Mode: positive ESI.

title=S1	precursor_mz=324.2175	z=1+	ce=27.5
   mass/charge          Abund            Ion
       251.186             19
       149.024             60      C8H5O3+
       145.123             43     C8H17O2+
       101.097             29      C6H13O+
       101.060             19      C5H9O2+
        97.007             30
        89.060             53
        65.971            100
        59.050             21       C3H7O+
        57.071             31        C4H9+
Interpretation: Likely formula C18H26O4 ([M+NH4]+, ion C18H30NO4+). Likely class: Benzene and substituted derivatives. Confidence 0.72. Observed at 1160 s.

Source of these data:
Mass spectrometer: Thermo Q Exactive Orbitrap
This injection: method: ACN phase; reversed phase C18; positive mode; run type: blank
Data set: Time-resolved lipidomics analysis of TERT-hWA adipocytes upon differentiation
